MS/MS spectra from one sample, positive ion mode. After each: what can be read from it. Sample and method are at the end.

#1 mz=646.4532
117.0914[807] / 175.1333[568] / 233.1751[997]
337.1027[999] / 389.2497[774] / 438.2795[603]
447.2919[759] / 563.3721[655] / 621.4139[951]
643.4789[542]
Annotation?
By mass alone: 117.0914 C6H13O2+. Retention 11.6 min.

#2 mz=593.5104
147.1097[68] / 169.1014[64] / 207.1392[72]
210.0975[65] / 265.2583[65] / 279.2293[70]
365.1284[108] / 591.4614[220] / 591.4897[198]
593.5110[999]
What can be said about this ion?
Best ion formula, uncertain: C35H70NaO5+. This ion alone may not settle the call. Retention 11.4 min.

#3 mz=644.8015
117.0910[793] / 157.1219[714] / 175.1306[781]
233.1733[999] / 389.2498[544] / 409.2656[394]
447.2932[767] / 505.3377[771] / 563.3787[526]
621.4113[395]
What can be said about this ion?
By mass alone: 157.1219 C9H17O2+, 117.0910 C6H13O2+. Retention 11.6 min.

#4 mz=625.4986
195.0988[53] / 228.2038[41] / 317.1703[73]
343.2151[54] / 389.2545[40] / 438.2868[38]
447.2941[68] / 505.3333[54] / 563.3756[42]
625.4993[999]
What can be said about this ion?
Best ion formula, uncertain: C35H70NaO7+. This ion alone may not settle the call. Retention 11.5 min.

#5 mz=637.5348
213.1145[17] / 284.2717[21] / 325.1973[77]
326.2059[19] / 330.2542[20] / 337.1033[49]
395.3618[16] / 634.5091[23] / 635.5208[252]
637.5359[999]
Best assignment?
Best ion formula, uncertain: C39H73O6+. This scan alone may not settle the call. Retention 11.2 min.

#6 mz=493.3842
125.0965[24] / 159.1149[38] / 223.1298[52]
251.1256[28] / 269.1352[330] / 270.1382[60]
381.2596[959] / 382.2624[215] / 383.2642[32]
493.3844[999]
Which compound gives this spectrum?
Ion C28H54NaO5+, likely [M+Na]+ of C28H54O5; structure open. Estimated probability 0.83. Retention 11.2 min.
Annotated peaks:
- 493.3844 C28H54NaO5+ (precursor)
- 381.2596 C20H38NaO5+ (C8H16 lost)
- 269.1352 C12H22NaO5+
- 223.1298 C11H20NaO3+
Candidates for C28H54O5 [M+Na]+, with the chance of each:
- 2-ethylhexyl 6-[6-(2-ethylhexoxy)-6-oxohexoxy]hexanoate, CCCCC(CC)COC(=O)CCCCCOCCCCCC(=O)OCC(CC)CCCC 0.21
- CCCCC(CC)COC(=O)CC(OCC(CC)CCCC)C(=O)OCC(CC)CCCC (in silico) 0.03
- none of these 0.76

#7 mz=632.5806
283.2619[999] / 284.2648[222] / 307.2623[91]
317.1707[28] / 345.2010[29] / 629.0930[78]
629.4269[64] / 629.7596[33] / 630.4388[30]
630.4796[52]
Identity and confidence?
Ion C37H78NO6+, likely [M+NH4]+ of C37H74O6; structure open. Likely class: Fatty Acyls. Estimated probability 0.76. Retention 11.4 min.
Annotated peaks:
- 307.2623 C20H35O2+
- 283.2619 C18H35O2+
Candidates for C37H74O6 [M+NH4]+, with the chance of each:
- CCCCCCCCCCCCCCCC(=O)OCCOCCOCCOCCOCCCCCCCCCCCCC 0.30
- CCCCCCCCCCCCCCCCCCCCCCCCCCCCC(=O)OCCOCCOCCOCCO (in silico) 0.07
- none of these 0.63

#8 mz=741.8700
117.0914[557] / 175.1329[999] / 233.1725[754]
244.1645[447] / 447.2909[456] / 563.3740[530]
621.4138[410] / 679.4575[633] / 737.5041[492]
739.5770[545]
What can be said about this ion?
By mass alone: 117.0914 C6H13O2+. Retention 11.3 min.

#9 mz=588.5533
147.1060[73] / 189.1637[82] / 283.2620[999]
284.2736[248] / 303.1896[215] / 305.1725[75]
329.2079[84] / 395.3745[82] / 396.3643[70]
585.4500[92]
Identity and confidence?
Ion C35H74NO5+, likely [M+NH4]+ of C35H70O5; structure open. This scan alone may not settle the call. Estimated probability 0.83. Retention 11.4 min.
Annotated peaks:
- 283.2620 C18H35O2+
- 189.1637 C14H21+
Candidates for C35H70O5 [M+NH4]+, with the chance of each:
- 2-[2-(2-tridecoxyethoxy)ethoxy]ethyl hexadecanoate, CCCCCCCCCCCCCCCC(=O)OCCOCCOCCOCCCCCCCCCCCCC 0.42
- none of these 0.58

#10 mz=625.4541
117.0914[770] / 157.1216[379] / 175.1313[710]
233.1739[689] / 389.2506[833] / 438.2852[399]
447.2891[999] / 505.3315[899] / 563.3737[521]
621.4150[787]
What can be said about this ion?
By mass alone: 117.0914 C6H13O2+. Retention 11.3 min.

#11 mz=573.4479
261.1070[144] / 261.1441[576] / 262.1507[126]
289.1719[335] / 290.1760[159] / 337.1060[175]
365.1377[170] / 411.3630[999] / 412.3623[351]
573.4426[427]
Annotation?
Unknown. Retention 11.2 min.

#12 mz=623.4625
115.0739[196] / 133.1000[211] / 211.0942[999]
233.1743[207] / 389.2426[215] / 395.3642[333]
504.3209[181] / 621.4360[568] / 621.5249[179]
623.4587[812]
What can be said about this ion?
By mass alone: 133.1000 C10H13+. Retention 11.1 min.

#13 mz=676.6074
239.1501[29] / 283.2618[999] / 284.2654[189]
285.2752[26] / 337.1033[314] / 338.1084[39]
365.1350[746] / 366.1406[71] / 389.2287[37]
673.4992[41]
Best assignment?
[M+NH4]+ of C39H78O7; probably CCCCCCCCCCCCCCCC(=O)OCCOCCOCCOCCOCCOCCCCCCCCCCCCC or a near isomer. Retention 11.4 min.

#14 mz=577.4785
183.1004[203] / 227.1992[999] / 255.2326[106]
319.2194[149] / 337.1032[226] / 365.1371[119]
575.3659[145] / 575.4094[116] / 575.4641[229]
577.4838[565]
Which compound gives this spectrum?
Best ion formula, uncertain: C36H65O5+. This scan alone may not settle the call. Estimated probability 0.67. Retention 11.4 min.
Annotated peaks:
- 577.4838 C36H65O5+ (precursor)
- 227.1992 C14H27O2+
- 183.1004 C10H15O3+

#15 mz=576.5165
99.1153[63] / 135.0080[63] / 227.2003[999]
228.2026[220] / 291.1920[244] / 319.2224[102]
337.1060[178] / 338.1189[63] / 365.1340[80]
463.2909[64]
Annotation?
Ion C33H70NO6+, likely [M+NH4]+ of C33H66O6; structure open. Likely class: Fatty Acyls. Estimated probability 0.90. Retention 11.6 min.
Annotated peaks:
- 227.2003 C14H27O2+
Candidates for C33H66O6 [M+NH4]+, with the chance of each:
- 2-[2-[2-(2-tridecoxyethoxy)ethoxy]ethoxy]ethyl dodecanoate, CCCCCCCCCCCCCOCCOCCOCCOCCOC(=O)CCCCCCCCCCC 0.51
- none of these 0.49

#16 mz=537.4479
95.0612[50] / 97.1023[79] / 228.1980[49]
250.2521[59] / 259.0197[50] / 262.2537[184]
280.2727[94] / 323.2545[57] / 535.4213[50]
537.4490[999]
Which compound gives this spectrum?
Best ion formula, uncertain: C31H62NaO5+. This ion alone may not settle the call. Retention 11.6 min.

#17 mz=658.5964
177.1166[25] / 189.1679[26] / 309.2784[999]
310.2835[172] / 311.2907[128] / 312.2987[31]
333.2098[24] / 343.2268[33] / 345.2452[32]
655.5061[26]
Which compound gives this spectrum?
Best ion formula, uncertain: C39H80NO6+. Estimated probability 0.59. Retention 11.4 min.
Annotated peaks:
- 309.2784 C20H37O2+
Candidates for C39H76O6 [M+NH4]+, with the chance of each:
- CCCCCCCCC=CCCCCCCCC(=O)OCCOCCOCCOCCOCCCCCCCCCCCCC (in silico) 0.15
- none of these 0.85

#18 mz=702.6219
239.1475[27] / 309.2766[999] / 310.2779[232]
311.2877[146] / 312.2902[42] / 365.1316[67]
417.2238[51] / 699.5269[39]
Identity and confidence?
Best ion formula, uncertain: C41H84NO7+. Estimated probability 0.55. Retention 11.2 min.
Annotated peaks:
- 309.2766 C20H37O2+

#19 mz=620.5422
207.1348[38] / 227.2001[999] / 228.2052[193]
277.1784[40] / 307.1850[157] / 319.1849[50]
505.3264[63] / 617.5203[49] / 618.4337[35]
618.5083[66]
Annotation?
Tentatively CCCCCCCCCCCCCOCCOCCOCCOCCOCCOC(=O)CCCCCCCCCCC or a related isomer (C35H70O7, [M+NH4]+). Estimated probability 0.55. Retention 11.4 min.
Annotated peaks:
- 227.2001 C14H27O2+
Candidates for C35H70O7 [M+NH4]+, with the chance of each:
- CCCCCCCCCCCCCOCCOCCOCCOCCOCCOC(=O)CCCCCCCCCCC 0.55
- none of these 0.45

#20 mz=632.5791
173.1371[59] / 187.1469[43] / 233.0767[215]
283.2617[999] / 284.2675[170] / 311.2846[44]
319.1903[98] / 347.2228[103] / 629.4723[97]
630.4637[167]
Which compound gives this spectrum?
Ion C37H78NO6+, likely [M+NH4]+ of C37H74O6; structure open. Likely class: Fatty Acyls. This scan alone may not settle the call. Estimated probability 0.91. Retention 11.1 min.
Annotated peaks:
- 283.2617 C18H35O2+
- 187.1469 C14H19+
Candidates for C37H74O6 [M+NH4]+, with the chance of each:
- CCCCCCCCCCCCCCCC(=O)OCCOCCOCCOCCOCCCCCCCCCCCCC 0.45
- none of these 0.55

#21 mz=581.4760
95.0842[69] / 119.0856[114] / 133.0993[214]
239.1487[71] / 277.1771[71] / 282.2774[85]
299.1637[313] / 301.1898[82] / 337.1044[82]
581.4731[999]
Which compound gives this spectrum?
Best ion formula, uncertain: C33H66NaO6+. This ion alone may not settle the call. Retention 11.4 min.

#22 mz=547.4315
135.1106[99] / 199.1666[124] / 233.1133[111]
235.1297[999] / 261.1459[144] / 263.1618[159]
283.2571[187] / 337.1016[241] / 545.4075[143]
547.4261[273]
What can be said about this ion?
Not annotated. Retention 11.1 min.

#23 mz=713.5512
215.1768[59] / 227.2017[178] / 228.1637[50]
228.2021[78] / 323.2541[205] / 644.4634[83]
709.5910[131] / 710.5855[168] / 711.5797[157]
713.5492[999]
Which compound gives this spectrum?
No annotation. Retention 11.2 min.

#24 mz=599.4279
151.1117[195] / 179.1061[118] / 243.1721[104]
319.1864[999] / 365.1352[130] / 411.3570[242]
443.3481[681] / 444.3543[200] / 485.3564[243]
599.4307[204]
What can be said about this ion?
By mass alone: 151.1117 C10H15O+. Retention 11.1 min.

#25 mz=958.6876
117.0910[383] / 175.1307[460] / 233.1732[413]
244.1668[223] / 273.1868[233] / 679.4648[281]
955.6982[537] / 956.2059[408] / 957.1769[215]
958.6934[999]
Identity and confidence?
By mass alone: 117.0910 C6H13O2+. Retention 11.6 min.

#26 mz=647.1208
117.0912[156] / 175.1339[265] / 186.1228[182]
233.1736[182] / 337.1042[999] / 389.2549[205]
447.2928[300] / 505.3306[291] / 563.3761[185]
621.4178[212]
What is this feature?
By mass alone: 117.0912 C6H13O2+. Retention 11.6 min.

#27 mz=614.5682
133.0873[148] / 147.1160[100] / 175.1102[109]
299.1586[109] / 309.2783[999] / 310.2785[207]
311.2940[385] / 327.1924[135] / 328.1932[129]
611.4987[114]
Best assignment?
Best ion formula, uncertain: C37H76NO5+. This scan alone may not settle the call. Estimated probability 0.77. Retention 11.7 min.
Annotated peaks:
- 311.2940 C20H39O2+
- 309.2783 C20H37O2+
- 147.1160 C11H15+

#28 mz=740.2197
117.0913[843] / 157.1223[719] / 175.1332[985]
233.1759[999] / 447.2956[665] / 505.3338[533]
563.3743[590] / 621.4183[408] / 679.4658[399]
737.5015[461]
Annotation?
By mass alone: 157.1223 C9H17O2+, 117.0913 C6H13O2+. Retention 11.3 min.

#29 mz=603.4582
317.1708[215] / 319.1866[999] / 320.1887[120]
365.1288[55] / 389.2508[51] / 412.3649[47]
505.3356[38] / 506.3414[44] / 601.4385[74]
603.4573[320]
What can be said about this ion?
Best ion formula, uncertain: C35H64NaO6+. Estimated probability 0.60. Retention 11.0 min.
Annotated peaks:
- 603.4573 C35H64NaO6+ (precursor)
- 319.1866 C17H28NaO4+
- 317.1708 C17H26NaO4+
Candidates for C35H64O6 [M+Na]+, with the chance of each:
- Giganin, CCCCCCCCCCCCCCC(O)C(O)CCC=CCCC(O)CCCCCC(O)CC1=CC(C)OC1=O 0.10
- Murisolin, CCCCCCCCCCCCC(O)C1CCC(C(O)CCCCCCCCCCC(O)CC2=CC(C)OC2=O)O1 0.05
- CCCCCCCCCCCCCCC(O)C1CC(O)C(CCCCCCCCCC(O)CC2=CC(C)OC2=O)O1 0.04
- Corossoline, CCCCCCCCCCCCC(O)C1CCC(C(O)CCCCC(O)CCCCCCCC2=CC(C)OC2=O)O1 0.04
- Longifolicin, CCCCCCCCCCCCCCC(O)C1CCC(C(O)CCC(O)CCCCCCCC2=CC(C)OC2=O)O1 0.03
- none of these 0.74

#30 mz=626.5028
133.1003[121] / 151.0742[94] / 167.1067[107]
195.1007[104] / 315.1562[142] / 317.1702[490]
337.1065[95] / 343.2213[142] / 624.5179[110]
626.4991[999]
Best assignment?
By mass alone: 167.1067 C10H15O2+, 133.1003 C10H13+. Retention 11.6 min.

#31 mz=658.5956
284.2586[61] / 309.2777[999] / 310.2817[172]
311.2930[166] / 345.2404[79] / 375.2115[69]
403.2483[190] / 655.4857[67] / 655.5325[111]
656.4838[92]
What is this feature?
Candidate ion formulas, none certain: C39H80NO6+ 0.64. If right, neutral C39H76O6, [M+NH4]+. If C39H80NO6+: fragments: 311.2930 C20H39O2+, 309.2777 C20H37O2+, 284.2586 C17H34NO2+. Retention 11.1 min.

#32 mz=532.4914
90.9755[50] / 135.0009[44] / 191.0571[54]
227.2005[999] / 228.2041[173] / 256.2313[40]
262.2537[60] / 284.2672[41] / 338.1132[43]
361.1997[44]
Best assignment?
Ion C31H66NO5+, likely [M+NH4]+ of C31H62O5; structure open. This scan alone may not settle the call. Estimated probability 0.92. Retention 11.7 min.
Annotated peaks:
- 227.2005 C14H27O2+
Candidates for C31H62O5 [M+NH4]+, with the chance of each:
- 2-[2-(2-tridecoxyethoxy)ethoxy]ethyl dodecanoate, CCCCCCCCCCCCCOCCOCCOCCOC(=O)CCCCCCCCCCC 0.44
- none of these 0.56

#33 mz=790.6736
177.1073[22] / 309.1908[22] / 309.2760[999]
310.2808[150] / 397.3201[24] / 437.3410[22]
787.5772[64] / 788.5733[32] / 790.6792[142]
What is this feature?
Best ion formula, uncertain: C45H92NO9+. This scan alone may not settle the call. Retention 11.2 min.

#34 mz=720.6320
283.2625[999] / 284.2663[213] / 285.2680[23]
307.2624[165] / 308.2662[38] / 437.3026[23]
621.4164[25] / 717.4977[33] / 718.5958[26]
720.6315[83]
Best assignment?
Tentatively CCCCCCCCCCCCCCCC(=O)OCCOCCOCCOCCOCCOCCOCCCCCCCCCCCCC or a related isomer (C41H82O8, [M+NH4]+). Estimated probability 0.63. Retention 11.0 min.
Annotated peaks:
- 720.6315 C41H86NO8+ (precursor)
- 307.2624 C20H35O2+
- 283.2625 C18H35O2+
Candidates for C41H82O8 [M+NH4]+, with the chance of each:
- CCCCCCCCCCCCCCCC(=O)OCCOCCOCCOCCOCCOCCOCCCCCCCCCCCCC 0.63
- none of these 0.37

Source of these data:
Organism: Homo sapiens
Acquired on: maXis
Study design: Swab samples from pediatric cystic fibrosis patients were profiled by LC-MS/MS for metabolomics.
Run details: clinical group: pediatric cystic fibrosis; method: maXis LC-MS/MS
Data set: Pediatric CF samples
